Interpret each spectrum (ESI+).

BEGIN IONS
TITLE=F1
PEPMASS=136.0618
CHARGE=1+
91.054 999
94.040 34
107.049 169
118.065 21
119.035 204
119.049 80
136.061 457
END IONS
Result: Ion formula C5H6N5+; adduct and structure open. Some main peaks are unassigned, so the spectrum may be mixed. Eluted at 1.8 min.

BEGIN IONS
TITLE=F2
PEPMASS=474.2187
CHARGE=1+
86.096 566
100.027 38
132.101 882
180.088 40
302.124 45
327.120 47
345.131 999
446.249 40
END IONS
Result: Best ion formula, uncertain: C18H36NO13+. This ion alone may not settle the call. Eluted at 1.9 min.

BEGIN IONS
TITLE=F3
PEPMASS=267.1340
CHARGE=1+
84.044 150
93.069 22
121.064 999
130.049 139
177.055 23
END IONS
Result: Tentatively gamma-glutamyltyramine, NC(CCC(=O)NCCc1ccc(O)cc1)C(=O)O or a related isomer (C13H18N2O4, [M+H]+). Class: Carboxylic acids and derivatives. Eluted at 2.0 min.
Peaks:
m/z 130.049 C5H8NO3+ (C8H11NO lost)
m/z 121.064 C8H9O+ (C5H10N2O3 lost)
m/z 84.044 C4H6NO+ (C9H13NO3 lost)
Structure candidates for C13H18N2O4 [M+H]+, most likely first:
48% gamma-glutamyltyramine, NC(CCC(=O)NCCc1ccc(O)cc1)C(=O)O
3% NC(=O)CCC(NCCc1ccc(O)cc1)C(=O)O
49% something else

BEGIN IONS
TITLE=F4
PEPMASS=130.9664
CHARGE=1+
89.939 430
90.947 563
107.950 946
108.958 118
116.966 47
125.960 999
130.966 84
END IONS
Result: Reads as inorganic or metal-containing ion. Eluted at 2.4 min.

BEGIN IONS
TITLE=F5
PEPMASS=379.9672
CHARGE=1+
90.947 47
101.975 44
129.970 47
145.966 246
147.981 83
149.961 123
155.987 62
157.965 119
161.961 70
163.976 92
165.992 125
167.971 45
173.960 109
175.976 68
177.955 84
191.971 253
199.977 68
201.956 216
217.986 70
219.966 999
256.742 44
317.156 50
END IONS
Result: Reads as inorganic or metal-containing ion. Eluted at 2.7 min.

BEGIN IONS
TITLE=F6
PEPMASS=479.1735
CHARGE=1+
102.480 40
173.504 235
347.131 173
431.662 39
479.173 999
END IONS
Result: Best ion formula, uncertain: C18H32NaO13+. This scan alone may not settle the call. Eluted at 2.3 min.

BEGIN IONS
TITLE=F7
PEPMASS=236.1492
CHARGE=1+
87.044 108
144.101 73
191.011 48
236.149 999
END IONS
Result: Best ion formula, uncertain: C10H22NO5+. Eluted at 2.5 min.
Peaks:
m/z 236.149 precursor
m/z 144.101 C7H14NO2+ (C3H8O3 lost)
m/z 87.044 C4H7O2+ (C6H15NO3 lost)

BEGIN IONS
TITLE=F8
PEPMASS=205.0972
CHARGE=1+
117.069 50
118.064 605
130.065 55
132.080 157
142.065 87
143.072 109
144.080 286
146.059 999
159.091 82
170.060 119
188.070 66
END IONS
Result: Ion C11H13N2O2+, likely [M+H]+ of C11H12N2O2; structure open. Class: Indoles and derivatives. Eluted at 2.3 min.
Peaks:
m/z 188.070 C11H10NO2+ (NH3 lost)
m/z 170.060 C11H8NO+ (H2O + NH3 lost)
m/z 159.091 C10H11N2+ (CH2O2 lost)
m/z 146.059 C9H8NO+ (C2H5NO lost)
m/z 144.080 C10H10N+ (CH3NO2 lost)
m/z 143.072 C10H9N+•
m/z 142.065 C10H8N+ (CH5NO2 lost)
m/z 132.080 C9H10N+ (C2H3NO2 lost)
m/z 130.065 C9H8N+ (C2H5NO2 lost)
m/z 118.064 C8H8N+ (C3H5NO2 lost)
m/z 117.069 C9H9+ (C2H4N2O2 lost)
Structure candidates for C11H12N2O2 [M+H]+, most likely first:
30% Tryptophan, NC(Cc1c[nH]c2ccccc12)C(=O)O
70% something else

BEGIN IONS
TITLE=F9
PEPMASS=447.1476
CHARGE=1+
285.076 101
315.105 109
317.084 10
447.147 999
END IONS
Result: Ion formula C17H28NaO12+; adduct and structure open. This ion alone may not settle the call. Eluted at 1.9 min.

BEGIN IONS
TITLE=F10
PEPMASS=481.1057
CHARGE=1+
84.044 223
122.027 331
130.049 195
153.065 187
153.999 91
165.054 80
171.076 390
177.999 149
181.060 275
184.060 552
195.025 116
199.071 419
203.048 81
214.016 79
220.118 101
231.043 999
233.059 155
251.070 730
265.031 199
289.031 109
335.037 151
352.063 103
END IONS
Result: Ion C16H25N4O9S2+, likely [M+H]+ of C16H24N4O9S2; structure open. Class: Carboxylic acids and derivatives. Eluted at 1.9 min.
Peaks:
m/z 352.063 C13H20O7S2+•
m/z 265.031 C8H13N2O4S2+
m/z 220.118 C10H22NS2+
m/z 214.016 C8H8NO4S+
m/z 199.071 C8H11N2O4+
m/z 184.060 C8H10NO4+
m/z 181.060 C8H9N2O3+
m/z 171.076 C7H11N2O3+
m/z 165.054 C9H9O3+
m/z 153.999 C3H8NO2S2+
m/z 153.065 C7H9N2O2+
m/z 130.049 C5H8NO3+
m/z 122.027 C3H8NO2S+
m/z 84.044 C4H6NO+

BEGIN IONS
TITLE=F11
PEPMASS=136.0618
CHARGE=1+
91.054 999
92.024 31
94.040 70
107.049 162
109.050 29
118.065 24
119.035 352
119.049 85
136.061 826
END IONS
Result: Ion formula C5H6N5+; adduct and structure open. Eluted at 2.7 min.

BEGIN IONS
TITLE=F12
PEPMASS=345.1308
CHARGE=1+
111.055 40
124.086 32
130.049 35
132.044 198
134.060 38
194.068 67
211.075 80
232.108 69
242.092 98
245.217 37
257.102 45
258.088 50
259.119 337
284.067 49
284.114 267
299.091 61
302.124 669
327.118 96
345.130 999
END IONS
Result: Likely calcium adduct ion: CaC11H26N2O6Na+. Eluted at 2.0 min.

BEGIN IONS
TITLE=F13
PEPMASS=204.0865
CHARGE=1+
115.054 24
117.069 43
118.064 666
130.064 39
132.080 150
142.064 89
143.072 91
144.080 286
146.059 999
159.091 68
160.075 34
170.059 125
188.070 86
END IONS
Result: Best ion formula, uncertain: C8H14NO5+. The call may need more than this one scan. Some main peaks are unassigned, so the spectrum may be mixed. Eluted at 2.0 min.

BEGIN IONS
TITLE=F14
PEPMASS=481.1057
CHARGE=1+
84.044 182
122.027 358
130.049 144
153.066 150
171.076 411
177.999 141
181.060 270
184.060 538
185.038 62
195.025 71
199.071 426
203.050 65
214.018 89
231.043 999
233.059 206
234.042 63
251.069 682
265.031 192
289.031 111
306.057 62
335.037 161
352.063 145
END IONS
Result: Ion C16H25N4O9S2+, likely [M+H]+ of C16H24N4O9S2; structure open. Class: Carboxylic acids and derivatives. Eluted at 2.7 min.
Peaks:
m/z 352.063 C11H18N3O6S2+ (C5H7NO3 lost)
m/z 306.057 C10H16N3O4S2+ (C6H9NO5 lost)
m/z 289.031 C10H13N2O4S2+ (C6H12N2O5 lost)
m/z 265.031 C8H13N2O4S2+
m/z 234.042 C8H12NO5S+
m/z 203.050 C3H11N2O8+
m/z 199.071 C8H11N2O4+
m/z 184.060 C8H10NO4+
m/z 181.060 C8H9N2O3+
m/z 177.999 C5H8NO2S2+
m/z 171.076 C7H11N2O3+
m/z 153.066 C7H9N2O2+
m/z 130.049 C5H8NO3+
m/z 122.027 C3H8NO2S+
m/z 84.044 C4H6NO+

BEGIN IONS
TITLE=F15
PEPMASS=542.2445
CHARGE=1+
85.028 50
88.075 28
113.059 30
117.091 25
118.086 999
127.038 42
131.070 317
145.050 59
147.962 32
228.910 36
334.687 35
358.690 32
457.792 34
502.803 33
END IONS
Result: Best ion formula, uncertain: C22H40NO14+. Eluted at 2.0 min.
Peaks:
m/z 145.050 C6H9O4+
m/z 131.070 C6H11O3+
m/z 127.038 C6H7O3+
m/z 118.086 C5H12NO2+
m/z 85.028 C4H5O2+

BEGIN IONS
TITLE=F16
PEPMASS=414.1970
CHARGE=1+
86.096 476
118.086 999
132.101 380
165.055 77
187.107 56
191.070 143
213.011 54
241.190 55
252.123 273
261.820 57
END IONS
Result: By mass alone: 132.101 C6H14NO2+, 118.086 C5H12NO2+, 86.096 C5H12N+. Eluted at 1.8 min.

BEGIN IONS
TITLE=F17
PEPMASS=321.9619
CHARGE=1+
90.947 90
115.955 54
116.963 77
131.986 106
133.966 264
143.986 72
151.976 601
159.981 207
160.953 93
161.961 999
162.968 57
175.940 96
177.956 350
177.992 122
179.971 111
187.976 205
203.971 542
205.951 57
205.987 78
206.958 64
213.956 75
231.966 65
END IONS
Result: Reads as inorganic or metal-containing ion. Eluted at 2.6 min.

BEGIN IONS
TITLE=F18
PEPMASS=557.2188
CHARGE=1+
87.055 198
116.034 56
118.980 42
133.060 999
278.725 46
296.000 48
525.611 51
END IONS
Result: By mass alone: 116.034 C4H6NO3+, 87.055 C3H7N2O+. Formula candidates: C21H37N2O15+ (75% of fragment height). Eluted at 2.1 min.

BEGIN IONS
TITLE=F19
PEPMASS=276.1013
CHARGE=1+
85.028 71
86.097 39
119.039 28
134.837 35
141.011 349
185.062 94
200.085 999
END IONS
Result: Formula candidates: C10H18N3O4S+ (80% of fragment height). The first would be C10H17N3O4S as [M+H]+. Assuming C10H18N3O4S+: fragment formulas: 200.085 C8H14N3OS+, 185.062 C9H13O2S+, 141.011 C5H5N2OS+, 85.028 C4H5O2+. Eluted at 1.9 min.

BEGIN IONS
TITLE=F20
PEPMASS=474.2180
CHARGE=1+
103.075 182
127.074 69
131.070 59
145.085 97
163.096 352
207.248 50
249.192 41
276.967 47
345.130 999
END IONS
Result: Ion C18H36NO13+, likely [M+NH4]+ of C18H32O13; structure open. Some main peaks are unassigned, so the spectrum may be mixed. Eluted at 2.2 min.

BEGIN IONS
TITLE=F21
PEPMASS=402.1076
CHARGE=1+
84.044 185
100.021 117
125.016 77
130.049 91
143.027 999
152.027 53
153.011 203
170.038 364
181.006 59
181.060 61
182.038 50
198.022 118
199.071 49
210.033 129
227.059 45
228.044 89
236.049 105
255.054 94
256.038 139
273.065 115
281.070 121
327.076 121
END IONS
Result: Ion C14H20N5O7S+, likely [M+H]+ of C14H19N5O7S; structure open. Class: Carboxylic acids and derivatives. Eluted at 1.9 min.
Peaks:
m/z 281.070 C11H13N4O3S+ (C3H7NO4 lost)
m/z 273.065 C9H13N4O4S+ (C5H7NO3 lost)
m/z 256.038 C9H10N3O4S+ (C5H10N2O3 lost)
m/z 255.054 C9H11N4O3S+ (C5H9NO4 lost)
m/z 236.049 C10H10N3O2S+ (C4H10N2O5 lost)
m/z 227.059 C8H11N4O2S+ (C6H9NO5 lost)
m/z 210.033 C8H8N3O2S+ (C6H12N2O5 lost)
m/z 199.071 C8H11N2O4+
m/z 198.022 C8H8NO3S+
m/z 182.038 C7H8N3OS+
m/z 181.060 C8H9N2O3+
m/z 181.006 C7H5N2O2S+
m/z 170.038 C6H8N3OS+
m/z 153.011 C6H5N2OS+
m/z 152.027 C6H6N3S+
m/z 143.027 C5H7N2OS+
m/z 130.049 C5H8NO3+
m/z 125.016 C5H5N2S+
m/z 100.021 C4H6NS+
m/z 84.044 C4H6NO+

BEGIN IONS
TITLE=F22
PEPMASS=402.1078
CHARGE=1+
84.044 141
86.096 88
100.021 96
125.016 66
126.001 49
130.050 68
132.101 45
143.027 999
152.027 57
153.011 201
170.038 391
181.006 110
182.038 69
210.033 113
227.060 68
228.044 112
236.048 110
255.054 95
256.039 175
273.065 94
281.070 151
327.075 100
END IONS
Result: Ion C14H20N5O7S+, likely [M+H]+ of C14H19N5O7S; structure open. Class: Carboxylic acids and derivatives. Eluted at 2.7 min.
Peaks:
m/z 327.075 C12H15N4O5S+ (C2H5NO2 lost)
m/z 281.070 C11H13N4O3S+ (C3H7NO4 lost)
m/z 273.065 C9H13N4O4S+ (C5H7NO3 lost)
m/z 256.039 C9H10N3O4S+ (C5H10N2O3 lost)
m/z 255.054 C9H11N4O3S+ (C5H9NO4 lost)
m/z 236.048 C10H10N3O2S+ (C4H10N2O5 lost)
m/z 228.044 C8H10N3O3S+ (C6H10N2O4 lost)
m/z 227.060 C8H11N4O2S+ (C6H9NO5 lost)
m/z 210.033 C8H8N3O2S+ (C6H12N2O5 lost)
m/z 182.038 C7H8N3OS+
m/z 181.006 C7H5N2O2S+
m/z 170.038 C6H8N3OS+
m/z 153.011 C6H5N2OS+
m/z 152.027 C6H6N3S+
m/z 143.027 C5H7N2OS+
m/z 132.101 C6H14NO2+
m/z 130.050 C5H8NO3+
m/z 126.001 C5H4NOS+
m/z 125.016 C5H5N2S+
m/z 100.021 C4H6NS+
m/z 86.096 C5H12N+
m/z 84.044 C4H6NO+

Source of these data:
Organism: Sorghum bicolor
MS platform: Orbitrap Fusion
Study design: Sorghum root metabolomics in response to colonization by arbuscular mycorrhizal fungi. Two sorghum accessions were inoculated with different mycorrhizal species or a mixture, and compared with non-inoculated roots.
This injection: strain: accession PI29; method: HSS T3 reversed-phase LC, positive ESI, Orbitrap Fusion; material: root
Title: Sorghum Root Metabolomics
